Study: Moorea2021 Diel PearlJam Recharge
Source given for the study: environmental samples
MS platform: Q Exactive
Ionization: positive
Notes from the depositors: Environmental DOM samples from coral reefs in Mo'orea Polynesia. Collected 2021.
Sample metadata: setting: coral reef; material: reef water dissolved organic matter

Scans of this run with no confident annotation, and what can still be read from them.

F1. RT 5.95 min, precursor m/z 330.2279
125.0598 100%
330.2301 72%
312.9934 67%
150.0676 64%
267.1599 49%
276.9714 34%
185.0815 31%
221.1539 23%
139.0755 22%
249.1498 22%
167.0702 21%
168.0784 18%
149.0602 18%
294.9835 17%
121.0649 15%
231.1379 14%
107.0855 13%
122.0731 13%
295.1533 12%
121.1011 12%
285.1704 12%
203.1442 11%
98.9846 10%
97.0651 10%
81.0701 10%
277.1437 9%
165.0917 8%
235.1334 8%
Losses from the precursor: C2H7N to 285.1704. By mass alone: 125.0598 C7H9O2+, 121.1011 C9H13+, 121.0649 C8H9O+, 107.0855 C8H11+, 97.0651 C6H9O+.

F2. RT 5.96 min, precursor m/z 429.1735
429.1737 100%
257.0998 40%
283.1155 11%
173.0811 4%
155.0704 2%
Losses from the precursor: C6H10O4 to 283.1155. [M+Na]+ of C18H30O10; a weak lead is O=C(O)CCCCC(=O)OCCOCCOCCOC(=O)CCCCC(=O)O or something close to it. Confidence 0.51.
Chance of each structure for C18H30O10 [M+Na]+: O=C(O)CCCCC(=O)OCCOCCOCCOC(=O)CCCCC(=O)O 0.38; other 0.62

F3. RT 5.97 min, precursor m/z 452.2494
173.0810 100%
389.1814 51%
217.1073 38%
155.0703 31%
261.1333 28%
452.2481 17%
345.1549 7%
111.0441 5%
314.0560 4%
Ion C20H38NO10+, likely [M+NH4]+ of C20H34O10; structure open. Confidence 0.83.

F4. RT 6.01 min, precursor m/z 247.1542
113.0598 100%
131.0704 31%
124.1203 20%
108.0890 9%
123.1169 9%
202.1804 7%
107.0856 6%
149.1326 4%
Ion C12H23O5+, likely [M+H]+ of C12H22O5; structure open. Confidence 0.82.

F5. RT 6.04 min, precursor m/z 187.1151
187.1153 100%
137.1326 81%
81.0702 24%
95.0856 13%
Ion C10H19OS+, likely [M+H]+ of C10H18OS; structure open. Confidence 0.88.
Chance of each structure for C10H18OS [M+H]+: 1,7,7-trimethyl-2-sulfanyloxybicyclo[2.2.1]heptane, CC1(C)C2CCC1(C)C(OS)C2 0.10; 2-hydroxysulfanyl-1,7,7-trimethylbicyclo[2.2.1]heptane, CC1(C)C2CCC1(C)C(SO)C2 0.09; other 0.81

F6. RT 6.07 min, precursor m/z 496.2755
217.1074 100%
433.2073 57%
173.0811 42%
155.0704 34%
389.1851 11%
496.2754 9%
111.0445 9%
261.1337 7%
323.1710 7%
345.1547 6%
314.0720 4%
Ion C22H42NO11+, likely [M+NH4]+ of C22H38O11; structure open. Confidence 0.81.

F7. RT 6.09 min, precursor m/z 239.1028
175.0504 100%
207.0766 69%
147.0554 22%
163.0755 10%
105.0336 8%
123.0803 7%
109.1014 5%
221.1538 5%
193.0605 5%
Losses from the precursor: CH4O to 207.0766. Ion C11H15N2O4+, likely [M+H]+ of C11H14N2O4; structure open. Likely class: Benzene and substituted derivatives. Confidence 0.99.
Chance of each structure for C11H14N2O4 [M+H]+: Obtucarbamate A, COC(=O)Nc1ccc(C)c(NC(=O)OC)c1 0.18; Obtucarbamate B, COC(=O)Nc1cccc(NC(=O)OC)c1C 0.07; other 0.75

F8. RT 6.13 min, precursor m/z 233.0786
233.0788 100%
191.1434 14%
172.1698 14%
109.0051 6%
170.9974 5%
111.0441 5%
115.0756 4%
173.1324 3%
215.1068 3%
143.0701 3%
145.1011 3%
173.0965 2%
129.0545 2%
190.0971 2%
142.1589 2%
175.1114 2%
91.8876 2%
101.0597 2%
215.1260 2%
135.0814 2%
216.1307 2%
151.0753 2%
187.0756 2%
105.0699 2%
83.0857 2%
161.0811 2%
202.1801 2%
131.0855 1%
Tentative composition C11H14NaO4+. This scan alone may not settle the call.

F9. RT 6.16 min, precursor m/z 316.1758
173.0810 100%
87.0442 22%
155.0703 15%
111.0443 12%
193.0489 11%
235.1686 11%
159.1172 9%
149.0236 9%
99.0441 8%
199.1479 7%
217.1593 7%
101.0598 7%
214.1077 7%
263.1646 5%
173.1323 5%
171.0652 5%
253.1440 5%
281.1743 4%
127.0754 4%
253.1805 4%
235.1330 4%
Tentative composition C15H26NO6+. Confidence 0.63.

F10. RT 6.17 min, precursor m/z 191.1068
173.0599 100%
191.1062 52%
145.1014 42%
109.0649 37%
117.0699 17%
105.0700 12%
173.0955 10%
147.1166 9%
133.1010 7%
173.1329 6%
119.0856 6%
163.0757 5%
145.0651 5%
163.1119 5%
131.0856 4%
Losses from the precursor: CH2O2 to 145.1014. Ion formula C12H15O2+; adduct and structure open. Confidence 1.00.

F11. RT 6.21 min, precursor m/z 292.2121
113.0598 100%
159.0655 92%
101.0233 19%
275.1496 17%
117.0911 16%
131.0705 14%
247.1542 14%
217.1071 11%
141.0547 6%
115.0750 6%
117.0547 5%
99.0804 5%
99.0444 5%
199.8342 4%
Losses from the precursor: C2H7N to 247.1542. Ion C14H30NO5+, likely [M+NH4]+ of C14H26O5; structure open. Confidence 0.77.

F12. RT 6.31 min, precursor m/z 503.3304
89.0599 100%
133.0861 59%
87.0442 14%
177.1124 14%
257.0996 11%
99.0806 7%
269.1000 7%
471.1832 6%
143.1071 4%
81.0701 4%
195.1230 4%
By mass alone: 133.0861 C6H13O3+, 99.0806 C6H11O+, 89.0599 C4H9O2+, 87.0442 C4H7O2+.

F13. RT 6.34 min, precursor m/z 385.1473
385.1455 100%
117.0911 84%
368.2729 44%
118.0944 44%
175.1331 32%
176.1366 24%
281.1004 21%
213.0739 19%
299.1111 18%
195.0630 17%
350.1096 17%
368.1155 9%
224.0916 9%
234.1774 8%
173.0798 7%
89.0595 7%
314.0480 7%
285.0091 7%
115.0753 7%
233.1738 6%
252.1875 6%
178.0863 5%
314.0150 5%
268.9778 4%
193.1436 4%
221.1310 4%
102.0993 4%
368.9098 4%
[M+Na]+ of C16H26O9; best candidate, uncertain: CC(O)CC(=O)OC(C)CC(=O)OC(C)CC(=O)OC(C)CC(=O)O. Confidence 0.56.
Chance of each structure for C16H26O9 [M+Na]+: CC(O)CC(=O)OC(C)CC(=O)OC(C)CC(=O)OC(C)CC(=O)O 0.56; CCC(O)C(=O)OC(CC)C(=O)OC(CC)C(=O)OC(CC)C(=O)O 0.04; other 0.40

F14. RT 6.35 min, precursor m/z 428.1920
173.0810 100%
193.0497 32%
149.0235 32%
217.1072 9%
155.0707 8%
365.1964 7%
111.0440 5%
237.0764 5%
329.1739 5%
Ion C20H30NO9+, likely [M+NH4]+ of C20H26O9; structure open. This scan alone may not settle the call. Confidence 0.87.

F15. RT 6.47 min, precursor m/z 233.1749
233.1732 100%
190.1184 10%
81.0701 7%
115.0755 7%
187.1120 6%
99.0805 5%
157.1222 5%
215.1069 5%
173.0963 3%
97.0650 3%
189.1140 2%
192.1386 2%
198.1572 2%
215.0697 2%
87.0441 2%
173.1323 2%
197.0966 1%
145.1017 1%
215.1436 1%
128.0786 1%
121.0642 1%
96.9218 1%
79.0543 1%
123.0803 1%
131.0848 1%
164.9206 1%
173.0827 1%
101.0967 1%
By mass alone: 157.1222 C9H17O2+, 115.0755 C6H11O2+, 101.0967 C6H13O+, 99.0805 C6H11O+, 87.0441 C4H7O2+.
